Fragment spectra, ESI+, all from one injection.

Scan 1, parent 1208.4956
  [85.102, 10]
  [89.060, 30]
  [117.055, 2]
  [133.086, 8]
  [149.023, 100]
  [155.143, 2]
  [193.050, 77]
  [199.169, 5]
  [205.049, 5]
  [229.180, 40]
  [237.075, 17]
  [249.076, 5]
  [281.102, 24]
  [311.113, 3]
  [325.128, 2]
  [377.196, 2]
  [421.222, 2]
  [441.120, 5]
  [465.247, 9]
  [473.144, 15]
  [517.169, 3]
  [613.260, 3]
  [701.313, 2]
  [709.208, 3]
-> By mass alone: 89.060 C4H9O2+, 85.102 C6H13+. Possible markers: 89.060 (polyethylene glycol unit). Elutes at 410 s.

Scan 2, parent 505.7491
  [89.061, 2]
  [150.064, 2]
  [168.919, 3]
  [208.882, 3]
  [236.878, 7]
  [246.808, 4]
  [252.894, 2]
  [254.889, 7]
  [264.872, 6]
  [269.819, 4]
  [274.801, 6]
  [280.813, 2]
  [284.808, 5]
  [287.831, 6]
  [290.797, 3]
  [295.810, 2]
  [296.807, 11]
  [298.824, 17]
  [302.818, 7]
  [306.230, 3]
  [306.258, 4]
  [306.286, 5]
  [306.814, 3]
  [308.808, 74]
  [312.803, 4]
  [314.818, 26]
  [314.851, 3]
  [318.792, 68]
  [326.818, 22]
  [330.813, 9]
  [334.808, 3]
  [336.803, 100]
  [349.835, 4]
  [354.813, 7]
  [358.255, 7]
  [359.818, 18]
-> Reads as inorganic or metal-containing ion. Estimated probability 0.80. Elutes at 539 s.

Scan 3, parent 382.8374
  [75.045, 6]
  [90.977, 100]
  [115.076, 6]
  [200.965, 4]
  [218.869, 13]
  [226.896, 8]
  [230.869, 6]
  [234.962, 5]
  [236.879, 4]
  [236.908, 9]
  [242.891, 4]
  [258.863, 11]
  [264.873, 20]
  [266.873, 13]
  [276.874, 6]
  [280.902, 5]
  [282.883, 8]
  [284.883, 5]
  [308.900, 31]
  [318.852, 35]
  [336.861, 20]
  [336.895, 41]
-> Reads as inorganic or metal-containing ion. Estimated probability 0.80. Elutes at 537 s.

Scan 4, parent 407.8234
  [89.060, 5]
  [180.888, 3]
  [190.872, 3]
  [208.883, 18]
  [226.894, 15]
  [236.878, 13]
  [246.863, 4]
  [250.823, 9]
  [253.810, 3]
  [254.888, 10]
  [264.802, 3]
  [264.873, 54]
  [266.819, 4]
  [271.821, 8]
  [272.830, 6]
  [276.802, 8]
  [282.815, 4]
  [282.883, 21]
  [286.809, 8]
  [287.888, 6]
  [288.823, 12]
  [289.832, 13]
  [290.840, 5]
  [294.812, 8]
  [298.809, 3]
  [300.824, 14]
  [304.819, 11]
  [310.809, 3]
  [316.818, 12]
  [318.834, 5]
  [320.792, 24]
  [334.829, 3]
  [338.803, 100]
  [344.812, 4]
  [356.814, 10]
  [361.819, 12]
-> Reads as inorganic or metal-containing ion. Estimated probability 0.80. Elutes at 538 s.

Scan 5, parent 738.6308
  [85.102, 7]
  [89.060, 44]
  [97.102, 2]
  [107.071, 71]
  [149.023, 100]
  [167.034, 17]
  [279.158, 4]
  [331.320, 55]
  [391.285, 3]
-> By mass alone: 107.071 C4H11O3+, 89.060 C4H9O2+, 85.102 C6H13+. Possible markers: 89.060 (polyethylene glycol unit). Elutes at 468 s.

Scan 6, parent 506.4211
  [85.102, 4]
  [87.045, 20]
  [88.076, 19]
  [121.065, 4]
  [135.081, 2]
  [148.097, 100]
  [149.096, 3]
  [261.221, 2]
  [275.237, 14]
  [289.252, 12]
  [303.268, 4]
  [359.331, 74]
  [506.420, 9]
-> Formula candidates: C31H56NO4+ (100% of fragment height). If C31H56NO4+: fragments: 359.331 C25H43O+, 303.268 C21H35O+, 289.252 C20H33O+, 275.237 C19H31O+, 148.097 C6H14NO3+, 88.076 C4H10NO+, 87.045 C4H7O2+. Elutes at 462 s.

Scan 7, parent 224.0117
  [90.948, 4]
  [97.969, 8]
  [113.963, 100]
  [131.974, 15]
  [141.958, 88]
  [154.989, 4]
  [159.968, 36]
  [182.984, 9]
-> Reads as inorganic or metal-containing ion. Estimated probability 0.80. Elutes at 538 s.

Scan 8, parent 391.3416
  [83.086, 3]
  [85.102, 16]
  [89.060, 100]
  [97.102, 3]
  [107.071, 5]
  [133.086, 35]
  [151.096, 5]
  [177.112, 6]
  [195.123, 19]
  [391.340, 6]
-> [M+H]+ of C22H46O5; probably 2-[2-[2-(2-tetradecoxyethoxy)ethoxy]ethoxy]ethanol, CCCCCCCCCCCCCCOCCOCCOCCOCCO or a near isomer. Estimated probability 0.72. Elutes at 439 s.
Annotated peaks: m/z 85.102 C6H13+ | m/z 107.071 C4H11O3+ | m/z 151.096 C6H15O4+ | m/z 195.123 C8H19O5+ | m/z 391.340 precursor
Candidates for C22H46O5 [M+H]+, with the chance of each: 2-[2-[2-(2-tetradecoxyethoxy)ethoxy]ethoxy]ethanol, CCCCCCCCCCCCCCOCCOCCOCCOCCO, p=72% | other, p=28%

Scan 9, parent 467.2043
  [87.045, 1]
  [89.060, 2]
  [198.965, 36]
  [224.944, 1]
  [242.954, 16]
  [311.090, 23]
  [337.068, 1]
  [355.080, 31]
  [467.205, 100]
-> Formula candidates: C20H36O10P+ (100% of fragment height). Elutes at 490 s.

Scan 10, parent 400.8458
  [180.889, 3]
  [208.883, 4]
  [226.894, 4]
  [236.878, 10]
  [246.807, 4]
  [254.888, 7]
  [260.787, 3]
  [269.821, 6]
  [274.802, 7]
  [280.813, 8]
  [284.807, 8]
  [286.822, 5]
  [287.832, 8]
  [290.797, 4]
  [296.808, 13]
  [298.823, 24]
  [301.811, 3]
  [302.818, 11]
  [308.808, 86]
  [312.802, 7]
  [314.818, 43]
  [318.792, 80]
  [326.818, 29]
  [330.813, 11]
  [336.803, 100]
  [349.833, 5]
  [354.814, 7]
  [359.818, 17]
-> Reads as inorganic or metal-containing ion. Estimated probability 0.80. Elutes at 540 s.

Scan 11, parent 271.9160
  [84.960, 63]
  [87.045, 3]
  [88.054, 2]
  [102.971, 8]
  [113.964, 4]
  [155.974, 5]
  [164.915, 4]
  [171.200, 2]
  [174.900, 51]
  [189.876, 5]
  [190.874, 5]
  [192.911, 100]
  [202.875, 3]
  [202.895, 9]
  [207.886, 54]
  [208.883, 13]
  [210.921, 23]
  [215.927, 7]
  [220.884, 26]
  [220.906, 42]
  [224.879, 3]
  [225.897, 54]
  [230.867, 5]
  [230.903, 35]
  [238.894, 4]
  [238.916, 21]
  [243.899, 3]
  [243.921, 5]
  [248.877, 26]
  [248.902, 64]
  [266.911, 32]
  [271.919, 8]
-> Reads as inorganic or metal-containing ion. Estimated probability 0.80. Elutes at 539 s.

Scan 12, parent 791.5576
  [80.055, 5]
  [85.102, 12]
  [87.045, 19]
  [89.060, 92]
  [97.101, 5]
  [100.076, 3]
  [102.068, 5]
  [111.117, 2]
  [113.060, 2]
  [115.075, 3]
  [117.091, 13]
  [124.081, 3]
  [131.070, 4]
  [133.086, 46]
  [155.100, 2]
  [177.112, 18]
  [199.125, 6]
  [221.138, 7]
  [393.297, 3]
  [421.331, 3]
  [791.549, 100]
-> By mass alone: 97.101 C7H13+, 89.060 C4H9O2+, 87.045 C4H7O2+, 85.102 C6H13+. Possible markers: 89.060 (polyethylene glycol unit). Elutes at 472 s.

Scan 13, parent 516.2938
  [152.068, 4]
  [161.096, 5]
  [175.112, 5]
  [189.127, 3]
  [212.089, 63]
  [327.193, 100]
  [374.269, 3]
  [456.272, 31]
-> Ion formula probably C27H43NNaO7+. This ion alone may not settle the call. Estimated probability 0.87. Elutes at 403 s.
Annotated peaks: m/z 161.096 C11H13O+ | m/z 175.112 C12H15O+ | m/z 212.089 C8H15NNaO4+ | m/z 327.193 C19H28NaO3+ | m/z 456.272 C25H39NNaO5+

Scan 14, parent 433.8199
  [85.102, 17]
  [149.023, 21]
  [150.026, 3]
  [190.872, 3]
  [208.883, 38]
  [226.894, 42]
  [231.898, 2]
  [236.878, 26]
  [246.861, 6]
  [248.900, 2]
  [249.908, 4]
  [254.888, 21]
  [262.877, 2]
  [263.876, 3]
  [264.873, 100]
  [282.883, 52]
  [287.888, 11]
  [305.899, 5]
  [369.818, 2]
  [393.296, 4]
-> Reads as inorganic or metal-containing ion. Estimated probability 0.80. Elutes at 539 s.

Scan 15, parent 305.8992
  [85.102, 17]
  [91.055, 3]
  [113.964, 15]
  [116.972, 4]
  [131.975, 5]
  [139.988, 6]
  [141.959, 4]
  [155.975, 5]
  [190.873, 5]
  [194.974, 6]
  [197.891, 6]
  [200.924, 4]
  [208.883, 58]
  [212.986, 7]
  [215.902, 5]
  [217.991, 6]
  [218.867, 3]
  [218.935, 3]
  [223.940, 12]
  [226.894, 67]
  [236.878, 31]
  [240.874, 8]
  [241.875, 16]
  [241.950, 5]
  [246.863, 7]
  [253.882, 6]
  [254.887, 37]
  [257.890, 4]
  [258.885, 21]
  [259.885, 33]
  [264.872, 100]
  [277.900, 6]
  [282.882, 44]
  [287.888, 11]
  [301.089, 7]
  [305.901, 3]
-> Reads as inorganic or metal-containing ion. Estimated probability 0.80. Elutes at 539 s.

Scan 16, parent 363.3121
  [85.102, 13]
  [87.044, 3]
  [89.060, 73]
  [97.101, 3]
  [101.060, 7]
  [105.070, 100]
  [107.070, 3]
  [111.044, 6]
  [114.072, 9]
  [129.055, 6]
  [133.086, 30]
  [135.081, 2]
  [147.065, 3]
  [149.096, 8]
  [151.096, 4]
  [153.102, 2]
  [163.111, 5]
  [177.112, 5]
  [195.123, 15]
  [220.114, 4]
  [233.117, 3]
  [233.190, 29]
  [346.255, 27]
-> C20H43O5+; most likely C20H42O5 as [M+H]+. No structure assigned. A better scan would help confirm this. Estimated probability 0.84. Elutes at 432 s.
Annotated peaks: m/z 85.102 C6H13+ | m/z 101.060 C5H9O2+ | m/z 105.070 C8H9+ | m/z 111.044 C6H7O2+ | m/z 129.055 C6H9O3+ | m/z 149.096 C10H13O+ | m/z 163.111 C11H15O+ | m/z 195.123 C8H19O5+
Candidates for C20H42O5 [M+H]+, with the chance of each: 3,6,9,12-Tetraoxatetracosan-1-ol, CCCCCCCCCCCCOCCOCCOCCOCCO, p=25% | 2-[2-[2-[2-(3-methylundecoxy)ethoxy]ethoxy]ethoxy]ethanol, CCCCCCCCC(C)CCOCCOCCOCCOCCO, p=3% | other, p=72%

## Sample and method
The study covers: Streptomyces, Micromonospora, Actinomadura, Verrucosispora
MS platform: Q Exactive
Strain: PTE-003
Material: bacterial culture crude extract
Extract: ethyl acetate
Method: Q Exactive, C18, positive mode
Time: 7 days
Medium: medium A1
Project: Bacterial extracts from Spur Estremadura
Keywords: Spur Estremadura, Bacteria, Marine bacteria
